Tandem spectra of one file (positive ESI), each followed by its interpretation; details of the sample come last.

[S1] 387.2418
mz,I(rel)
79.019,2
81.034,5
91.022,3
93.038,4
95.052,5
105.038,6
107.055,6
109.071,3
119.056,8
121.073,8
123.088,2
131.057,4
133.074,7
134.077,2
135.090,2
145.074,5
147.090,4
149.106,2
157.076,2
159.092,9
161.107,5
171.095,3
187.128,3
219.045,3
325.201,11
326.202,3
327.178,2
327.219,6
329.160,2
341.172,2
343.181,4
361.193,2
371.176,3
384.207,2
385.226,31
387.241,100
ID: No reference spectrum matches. Formula: undetermined. Small ions: 161.107 C10H13N2+, 157.076 C10H9N2+. RT = 5.0 min

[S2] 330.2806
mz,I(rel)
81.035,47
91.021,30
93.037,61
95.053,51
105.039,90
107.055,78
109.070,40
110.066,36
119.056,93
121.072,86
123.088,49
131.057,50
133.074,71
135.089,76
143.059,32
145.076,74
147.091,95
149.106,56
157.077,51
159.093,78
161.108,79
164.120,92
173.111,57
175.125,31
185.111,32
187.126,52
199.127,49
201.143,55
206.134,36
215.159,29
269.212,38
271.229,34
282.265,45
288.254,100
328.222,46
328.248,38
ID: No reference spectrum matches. Formula: undetermined. RT = 5.2 min

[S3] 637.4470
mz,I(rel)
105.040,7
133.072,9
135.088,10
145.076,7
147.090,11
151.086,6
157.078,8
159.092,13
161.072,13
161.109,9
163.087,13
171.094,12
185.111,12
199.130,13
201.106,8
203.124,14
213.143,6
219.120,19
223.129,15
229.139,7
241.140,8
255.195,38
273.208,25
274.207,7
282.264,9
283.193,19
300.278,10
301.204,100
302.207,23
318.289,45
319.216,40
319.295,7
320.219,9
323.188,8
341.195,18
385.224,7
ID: Tentative composition C40H61O6+. Some main peaks are unassigned, so the spectrum may be mixed. RT = 4.7 min

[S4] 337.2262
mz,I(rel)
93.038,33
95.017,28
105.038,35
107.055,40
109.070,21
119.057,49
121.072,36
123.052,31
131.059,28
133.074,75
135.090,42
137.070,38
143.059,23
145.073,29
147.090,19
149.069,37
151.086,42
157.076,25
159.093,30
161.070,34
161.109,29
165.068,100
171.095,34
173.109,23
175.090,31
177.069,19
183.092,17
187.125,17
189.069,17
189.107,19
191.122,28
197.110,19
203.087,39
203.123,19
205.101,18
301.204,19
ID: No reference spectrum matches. Formula: undetermined. Neutral losses: 2 H2O to 301.204. Small ions: 157.076 C10H9N2+, 151.086 C8H11N2O+. RT = 3.6 min

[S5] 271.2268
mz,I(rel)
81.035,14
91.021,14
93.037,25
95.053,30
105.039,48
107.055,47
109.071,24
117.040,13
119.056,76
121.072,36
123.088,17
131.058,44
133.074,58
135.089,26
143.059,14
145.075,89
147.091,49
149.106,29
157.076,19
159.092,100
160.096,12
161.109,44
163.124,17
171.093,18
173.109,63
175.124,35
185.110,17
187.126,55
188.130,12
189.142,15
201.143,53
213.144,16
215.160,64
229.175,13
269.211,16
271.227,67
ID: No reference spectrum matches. Formula: undetermined. RT = 5.2 min

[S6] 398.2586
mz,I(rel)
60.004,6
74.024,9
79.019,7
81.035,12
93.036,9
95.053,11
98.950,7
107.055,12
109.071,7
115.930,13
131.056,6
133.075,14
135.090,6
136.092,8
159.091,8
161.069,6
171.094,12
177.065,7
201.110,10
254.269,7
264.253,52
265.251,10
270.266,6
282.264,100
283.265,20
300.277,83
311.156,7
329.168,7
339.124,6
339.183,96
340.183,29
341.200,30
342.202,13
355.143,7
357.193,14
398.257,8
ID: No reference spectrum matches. Formula: undetermined. Small ions: 159.091 C10H11N2+, 74.024 C2H4NO2+. RT = 4.5 min

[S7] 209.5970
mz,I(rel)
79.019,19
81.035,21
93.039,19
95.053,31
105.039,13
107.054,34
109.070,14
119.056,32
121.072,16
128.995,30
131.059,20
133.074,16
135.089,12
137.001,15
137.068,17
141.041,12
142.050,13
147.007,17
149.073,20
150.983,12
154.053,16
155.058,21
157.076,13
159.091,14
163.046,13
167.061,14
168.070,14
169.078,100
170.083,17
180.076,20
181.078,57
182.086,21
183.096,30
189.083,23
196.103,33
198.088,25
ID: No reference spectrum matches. Formula: undetermined. RT = 5.8 min

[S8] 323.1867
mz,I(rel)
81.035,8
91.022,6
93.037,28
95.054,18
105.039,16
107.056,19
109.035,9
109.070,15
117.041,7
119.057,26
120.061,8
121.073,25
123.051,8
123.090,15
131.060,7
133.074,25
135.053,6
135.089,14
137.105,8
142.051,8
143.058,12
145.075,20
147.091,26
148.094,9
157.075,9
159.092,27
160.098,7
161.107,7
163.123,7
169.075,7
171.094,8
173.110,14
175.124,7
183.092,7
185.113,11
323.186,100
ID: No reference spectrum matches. Formula: undetermined. Small ions: 163.123 C10H15N2+, 161.107 C10H13N2+, 159.092 C10H11N2+, 147.091 C9H11N2+, 145.075 C9H9N2+, 131.060 C8H7N2+. Possible markers: 159.092 (tryptophan immonium). RT = 5.2 min

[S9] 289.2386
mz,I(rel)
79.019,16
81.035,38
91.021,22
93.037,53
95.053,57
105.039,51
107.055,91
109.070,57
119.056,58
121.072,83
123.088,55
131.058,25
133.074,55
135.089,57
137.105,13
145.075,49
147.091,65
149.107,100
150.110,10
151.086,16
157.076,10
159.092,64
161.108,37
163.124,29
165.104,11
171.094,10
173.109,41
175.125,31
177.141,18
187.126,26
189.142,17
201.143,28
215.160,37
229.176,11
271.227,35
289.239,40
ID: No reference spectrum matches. Formula: undetermined. Neutral losses: H2O to 271.227. Small ions: 159.092 C10H11N2+, 147.091 C9H11N2+. Possible markers: 159.092 (tryptophan immonium). RT = 5.2 min

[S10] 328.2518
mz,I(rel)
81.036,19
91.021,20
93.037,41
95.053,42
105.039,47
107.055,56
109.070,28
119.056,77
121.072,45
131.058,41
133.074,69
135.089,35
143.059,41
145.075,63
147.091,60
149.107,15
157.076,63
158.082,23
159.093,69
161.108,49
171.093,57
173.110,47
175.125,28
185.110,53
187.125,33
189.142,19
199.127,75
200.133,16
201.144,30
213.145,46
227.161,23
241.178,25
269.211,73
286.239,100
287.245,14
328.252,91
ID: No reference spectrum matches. Formula: undetermined. RT = 5.0 min

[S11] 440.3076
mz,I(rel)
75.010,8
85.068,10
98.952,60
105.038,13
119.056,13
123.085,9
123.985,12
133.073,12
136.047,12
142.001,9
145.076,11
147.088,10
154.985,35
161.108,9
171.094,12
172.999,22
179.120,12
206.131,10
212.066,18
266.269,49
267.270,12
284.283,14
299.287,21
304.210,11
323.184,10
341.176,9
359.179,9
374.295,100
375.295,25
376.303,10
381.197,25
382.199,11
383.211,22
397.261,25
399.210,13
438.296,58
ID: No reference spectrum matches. Formula: undetermined. Neutral losses: C2H8NO4P to 299.287. Small ions: 161.108 C10H13N2+, 145.076 C9H9N2+. RT = 5.5 min

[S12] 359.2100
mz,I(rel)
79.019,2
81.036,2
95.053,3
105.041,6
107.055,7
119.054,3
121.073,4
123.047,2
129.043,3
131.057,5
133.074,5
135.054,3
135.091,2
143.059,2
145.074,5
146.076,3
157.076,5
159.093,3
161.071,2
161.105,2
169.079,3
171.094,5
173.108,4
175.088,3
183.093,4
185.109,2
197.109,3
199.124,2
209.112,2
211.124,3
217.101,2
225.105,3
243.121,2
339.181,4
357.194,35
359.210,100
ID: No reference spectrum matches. Formula: undetermined. Small ions: 173.108 C11H13N2+, 157.076 C10H9N2+. RT = 2.9 min

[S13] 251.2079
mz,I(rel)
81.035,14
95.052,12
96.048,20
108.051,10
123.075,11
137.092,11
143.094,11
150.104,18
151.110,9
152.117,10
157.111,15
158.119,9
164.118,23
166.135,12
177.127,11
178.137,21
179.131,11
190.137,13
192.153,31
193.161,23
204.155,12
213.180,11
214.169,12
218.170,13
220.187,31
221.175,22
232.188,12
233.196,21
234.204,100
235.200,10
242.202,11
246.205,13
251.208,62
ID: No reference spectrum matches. Formula: undetermined. Neutral losses: H2O to 233.196. RT = 3.2 min

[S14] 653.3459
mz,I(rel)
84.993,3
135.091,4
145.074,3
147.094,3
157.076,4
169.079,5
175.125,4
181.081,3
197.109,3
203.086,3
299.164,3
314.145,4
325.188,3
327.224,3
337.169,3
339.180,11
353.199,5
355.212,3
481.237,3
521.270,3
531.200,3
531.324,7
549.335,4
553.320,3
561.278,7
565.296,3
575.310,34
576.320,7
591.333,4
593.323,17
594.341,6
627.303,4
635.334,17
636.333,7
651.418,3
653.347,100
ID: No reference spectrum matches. Formula: undetermined. Neutral losses: H2O to 635.334, C2H4O2 to 593.323. Small ions: 157.076 C10H9N2+. RT = 6.9 min

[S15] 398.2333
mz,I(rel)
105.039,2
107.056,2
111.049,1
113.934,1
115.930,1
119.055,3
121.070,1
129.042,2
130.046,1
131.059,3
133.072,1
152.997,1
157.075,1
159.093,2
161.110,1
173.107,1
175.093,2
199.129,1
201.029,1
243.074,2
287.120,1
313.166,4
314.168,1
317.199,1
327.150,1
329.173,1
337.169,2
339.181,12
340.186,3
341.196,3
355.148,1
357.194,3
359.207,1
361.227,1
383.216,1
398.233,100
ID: Tentative composition C24H32NO4+. RT = 4.1 min

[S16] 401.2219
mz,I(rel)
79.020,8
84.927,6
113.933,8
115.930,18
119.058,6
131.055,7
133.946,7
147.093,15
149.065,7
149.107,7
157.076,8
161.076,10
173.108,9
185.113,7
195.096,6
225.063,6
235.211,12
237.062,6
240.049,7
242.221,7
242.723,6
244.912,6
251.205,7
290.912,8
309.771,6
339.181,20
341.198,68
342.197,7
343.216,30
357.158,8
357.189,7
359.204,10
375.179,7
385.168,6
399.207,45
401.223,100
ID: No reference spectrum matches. Formula: undetermined. Small ions: 157.076 C10H9N2+, 149.107 C9H13N2+. RT = 3.5 min

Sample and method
Organism or sample type: Sarcophyton glaucum
Instrument: maXis
Method: C18 reverse phase, ESI positive, maXis
Extract: dichloromethane-methanol (1:1)
Material: soft coral, dried
Setting: marine, 5-30 m depth
Project: Indonesian Marine Soft Coral in Sabang Island 2020
